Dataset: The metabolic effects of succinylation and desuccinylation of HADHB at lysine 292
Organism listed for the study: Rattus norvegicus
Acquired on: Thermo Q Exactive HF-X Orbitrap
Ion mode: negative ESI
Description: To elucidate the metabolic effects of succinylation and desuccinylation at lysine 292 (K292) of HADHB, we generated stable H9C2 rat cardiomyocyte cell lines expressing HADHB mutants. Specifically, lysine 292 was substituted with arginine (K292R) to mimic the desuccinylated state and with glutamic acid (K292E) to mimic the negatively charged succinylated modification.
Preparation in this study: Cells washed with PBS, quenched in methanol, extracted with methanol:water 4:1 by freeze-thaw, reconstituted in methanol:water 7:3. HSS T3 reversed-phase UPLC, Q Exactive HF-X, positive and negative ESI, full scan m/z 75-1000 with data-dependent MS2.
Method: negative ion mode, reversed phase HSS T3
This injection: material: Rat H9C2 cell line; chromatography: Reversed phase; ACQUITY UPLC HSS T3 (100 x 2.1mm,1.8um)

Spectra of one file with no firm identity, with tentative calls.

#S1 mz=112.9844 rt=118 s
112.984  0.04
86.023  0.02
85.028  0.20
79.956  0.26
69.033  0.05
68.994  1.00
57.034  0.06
Best ion formula, uncertain: C2F3O2-. The call may need more than this one scan. Confidence 0.64.
Peaks: 112.984 C2F3O2- (precursor); 68.994 CF3-
Possible structures for C2HF3O2 [M-H]- (probability): 43% Trifluoroacetic acid, O=C(O)C(F)(F)F; 57% not listed

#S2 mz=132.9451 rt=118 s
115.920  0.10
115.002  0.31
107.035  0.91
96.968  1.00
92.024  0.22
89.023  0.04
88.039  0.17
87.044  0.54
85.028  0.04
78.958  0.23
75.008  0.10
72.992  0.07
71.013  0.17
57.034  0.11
Neutral losses: HCl to 96.968. Formula: undetermined. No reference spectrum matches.

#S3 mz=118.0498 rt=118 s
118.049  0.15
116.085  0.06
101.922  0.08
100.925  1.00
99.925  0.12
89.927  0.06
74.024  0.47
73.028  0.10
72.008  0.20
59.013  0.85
C4H8NO3-; most likely C4H9NO3 as [M-H]-. No structure assigned. Confidence 0.97.
Peaks: 118.049 C4H8NO3- (precursor); 74.024 C2H4NO2-; 73.028 C3H5O2-; 72.008 C2H2NO2-; 59.013 C2H3O2-
Possible structures for C4H9NO3 [M-H]- (probability): 44% threonine, CC(O)C(N)C(=O)O; 8% 2,3-dihydroxybutanamide, CC(O)C(O)C(N)=O; 5% .gamma.-Amino-.beta.-hydroxybutyric acid, NCC(O)CC(=O)O; 43% not listed

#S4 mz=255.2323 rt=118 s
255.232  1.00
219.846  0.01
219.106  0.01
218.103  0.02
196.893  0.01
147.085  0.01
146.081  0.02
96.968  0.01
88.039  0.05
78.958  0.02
Best ion formula, uncertain: C16H31O2-. A better scan would help confirm this.

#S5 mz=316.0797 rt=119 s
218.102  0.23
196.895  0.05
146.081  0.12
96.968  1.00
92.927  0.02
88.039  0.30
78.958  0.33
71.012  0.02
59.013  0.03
Best ion formula, uncertain: C9H19NO9P-. Confidence 0.51.
Peaks: 218.102 C9H16NO5-; 146.081 C6H12NO3-; 96.968 H2O4P-; 88.039 C3H6NO2-; 78.958 O3P-

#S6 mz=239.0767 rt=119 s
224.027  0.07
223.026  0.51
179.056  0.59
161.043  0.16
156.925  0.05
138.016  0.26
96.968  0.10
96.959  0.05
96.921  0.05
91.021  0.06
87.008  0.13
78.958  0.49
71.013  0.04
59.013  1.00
C8H15O8-; most likely C6H12O6 as [M+CH3COO]-. No structure assigned.

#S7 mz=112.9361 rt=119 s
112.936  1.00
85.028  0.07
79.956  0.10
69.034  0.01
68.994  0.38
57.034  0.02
Formula: undetermined. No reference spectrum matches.

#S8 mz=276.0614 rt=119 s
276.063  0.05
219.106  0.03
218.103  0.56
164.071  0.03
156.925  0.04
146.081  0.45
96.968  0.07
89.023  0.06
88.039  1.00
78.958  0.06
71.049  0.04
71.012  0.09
Best ion formula, uncertain: C9H16ClNNaO5-. Another ion of the same compound would help confirm this. Confidence 0.89.
Peaks: 146.081 C6H12NO3-; 96.968 CH2ClO3-; 89.023 C3H5O3-; 88.039 C3H6NO2-; 78.958 CClO2-; 71.012 C3H3O2-

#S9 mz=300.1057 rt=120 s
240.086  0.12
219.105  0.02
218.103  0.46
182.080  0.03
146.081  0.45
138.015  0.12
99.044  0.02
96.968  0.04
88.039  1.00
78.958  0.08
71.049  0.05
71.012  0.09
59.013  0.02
By mass alone: 146.081 C6H12NO3-, 88.039 C3H6NO2-, 71.012 C3H3O2-. Formula: undetermined. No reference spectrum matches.

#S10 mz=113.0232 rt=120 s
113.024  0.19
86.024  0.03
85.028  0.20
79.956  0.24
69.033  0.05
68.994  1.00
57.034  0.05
C5H5O3-; most likely C5H6O3 as [M-H]-. No structure assigned.

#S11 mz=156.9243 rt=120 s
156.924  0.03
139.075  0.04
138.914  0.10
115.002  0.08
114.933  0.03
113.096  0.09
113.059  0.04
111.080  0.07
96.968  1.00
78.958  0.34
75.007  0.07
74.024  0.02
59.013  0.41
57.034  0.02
Formula: undetermined. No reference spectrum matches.

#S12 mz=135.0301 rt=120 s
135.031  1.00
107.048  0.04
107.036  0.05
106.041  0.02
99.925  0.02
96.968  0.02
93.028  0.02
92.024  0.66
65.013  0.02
C5H3N4O-; most likely C5H4N4O as [M-H]-. No structure assigned. Likely class: Imidazopyrimidines. A better scan would help confirm this. Confidence 0.93.
Peaks: 135.031 C5H3N4O- (precursor); 107.036 C4H3N4-; 92.024 C4H2N3-
Possible structures for C5H4N4O [M-H]- (probability): 23% Hypoxanthine, Oc1ncnc2nc[nH]c12; 14% Allopurinol, Oc1ncnc2n[nH]cc12; 4% 2-Hydroxypurine, O=c1ncc2[nH]cnc2[nH]1; 59% not listed

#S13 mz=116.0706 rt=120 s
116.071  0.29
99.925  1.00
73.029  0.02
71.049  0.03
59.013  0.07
The ion is C5H10NO2-. Much of the strong signal is not assigned to this ion.

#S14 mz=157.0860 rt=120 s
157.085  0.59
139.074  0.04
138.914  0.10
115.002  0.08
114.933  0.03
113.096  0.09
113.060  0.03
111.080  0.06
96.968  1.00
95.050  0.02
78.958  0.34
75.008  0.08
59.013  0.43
The ion is C8H13O3-.

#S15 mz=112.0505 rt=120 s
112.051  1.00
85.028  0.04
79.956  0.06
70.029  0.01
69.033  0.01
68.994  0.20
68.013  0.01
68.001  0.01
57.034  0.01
Best ion formula, uncertain: C4H6N3O-.

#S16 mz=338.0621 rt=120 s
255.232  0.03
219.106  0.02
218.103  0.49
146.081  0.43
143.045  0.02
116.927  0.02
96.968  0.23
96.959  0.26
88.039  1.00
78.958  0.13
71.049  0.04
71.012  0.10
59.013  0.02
By mass alone: 146.081 C6H12NO3-, 88.039 C3H6NO2-, 71.012 C3H3O2-. Ranked ion formulas (unconfirmed): C12H21NO4PS2- (score 0.30, explains 84%). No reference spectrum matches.

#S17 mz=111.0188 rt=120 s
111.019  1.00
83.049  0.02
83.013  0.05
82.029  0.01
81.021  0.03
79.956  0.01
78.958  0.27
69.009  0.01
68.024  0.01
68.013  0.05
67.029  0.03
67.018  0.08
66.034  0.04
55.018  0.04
C4H3N2O2-; most likely C4H4N2O2 as [M-H]-. No structure assigned.

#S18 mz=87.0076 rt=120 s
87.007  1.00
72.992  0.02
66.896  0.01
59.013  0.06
Best ion formula, uncertain: C3H3O3-. Possibly formed in the source. Confidence 0.77.
Peaks: 87.007 C3H3O3- (precursor); 72.992 C2HO3-; 59.013 C2H3O2-

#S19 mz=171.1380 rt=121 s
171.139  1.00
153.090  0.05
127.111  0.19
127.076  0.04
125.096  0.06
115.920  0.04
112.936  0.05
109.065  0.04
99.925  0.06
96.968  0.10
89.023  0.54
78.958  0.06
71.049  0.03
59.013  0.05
C10H19O2-; most likely C10H20O2 as [M-H]-. No structure assigned.

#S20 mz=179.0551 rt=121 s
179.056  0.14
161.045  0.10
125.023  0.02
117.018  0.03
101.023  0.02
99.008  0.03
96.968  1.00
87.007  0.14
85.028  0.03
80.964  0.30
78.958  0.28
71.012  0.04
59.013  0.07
The ion is C6H11O6-. Much of the strong signal is not assigned to this ion.

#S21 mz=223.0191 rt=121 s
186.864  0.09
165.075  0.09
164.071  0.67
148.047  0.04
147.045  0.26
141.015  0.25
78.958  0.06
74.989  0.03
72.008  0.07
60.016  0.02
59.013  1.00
Likely salt cluster ion: C6H9O6Na2-. A better scan would help confirm this. Confidence 0.95.

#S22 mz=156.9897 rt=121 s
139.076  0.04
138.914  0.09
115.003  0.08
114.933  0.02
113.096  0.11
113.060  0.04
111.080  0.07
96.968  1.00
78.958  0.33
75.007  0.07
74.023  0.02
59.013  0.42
Neutral losses: C2H4O2 to 96.968, H3PO4 to 59.013. By mass alone: 75.007 C2H3O3-, 59.013 C2H3O2-. Formula: undetermined. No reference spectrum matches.

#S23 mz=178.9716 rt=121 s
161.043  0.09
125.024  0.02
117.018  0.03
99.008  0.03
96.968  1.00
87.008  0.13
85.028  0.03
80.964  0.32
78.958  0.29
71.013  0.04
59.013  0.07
Likely salt cluster ion: C2H5O6PNa-. Confidence 0.89.

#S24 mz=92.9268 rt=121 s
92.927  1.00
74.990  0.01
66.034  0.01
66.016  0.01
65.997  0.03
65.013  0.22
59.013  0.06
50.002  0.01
Formula: undetermined. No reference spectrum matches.

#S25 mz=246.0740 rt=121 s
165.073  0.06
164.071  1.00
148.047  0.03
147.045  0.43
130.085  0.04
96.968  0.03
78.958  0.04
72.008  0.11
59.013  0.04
Ranked ion formulas (unconfirmed): C13H12NO4- (score 0.54, explains 71%). If right, neutral C13H13NO4, [M-H]-. Under C13H12NO4-: assigned ions: 164.071 C9H10NO2-, 147.045 C9H7O2-, 72.008 C2H2NO2-. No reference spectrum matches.

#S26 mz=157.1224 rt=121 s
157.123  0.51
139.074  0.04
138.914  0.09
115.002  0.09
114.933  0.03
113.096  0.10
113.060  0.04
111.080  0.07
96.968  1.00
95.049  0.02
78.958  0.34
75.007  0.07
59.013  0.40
C9H17O2-; most likely C9H18O2 as [M-H]-. No structure assigned.

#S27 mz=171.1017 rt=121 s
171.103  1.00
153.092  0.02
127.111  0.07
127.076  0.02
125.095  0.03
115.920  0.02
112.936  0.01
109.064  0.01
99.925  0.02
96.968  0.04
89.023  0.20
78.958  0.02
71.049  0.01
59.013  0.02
Neutral losses: CO2 to 127.111, CH2O2 to 125.095. Ranked ion formulas (unconfirmed): C9H15O3- (score 0.92, explains 57%). Under C9H15O3-: assigned ions: 127.111 C8H15O-, 127.076 C7H11O2-, 125.095 C8H13O-, 109.064 C7H9O-, 89.023 C3H5O3-, 71.049 C4H7O-, 59.013 C2H3O2-. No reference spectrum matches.

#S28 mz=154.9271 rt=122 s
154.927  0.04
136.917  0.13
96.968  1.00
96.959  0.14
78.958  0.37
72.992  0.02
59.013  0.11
Reads as inorganic or metal-containing ion. Confidence 0.80.

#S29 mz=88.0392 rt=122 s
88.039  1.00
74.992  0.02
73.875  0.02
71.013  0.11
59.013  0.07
C3H6NO2-; most likely C3H7NO2 as [M-H]-. No structure assigned. A better scan would help confirm this. Confidence 0.87.
Peaks: 88.039 C3H6NO2- (precursor); 71.013 C3H3O2-; 59.013 C2H3O2-
Possible structures for C3H7NO2 [M-H]- (probability): 27% Alanine, CC(N)C(=O)O; 10% beta-Alanine, NCCC(=O)O; 63% not listed
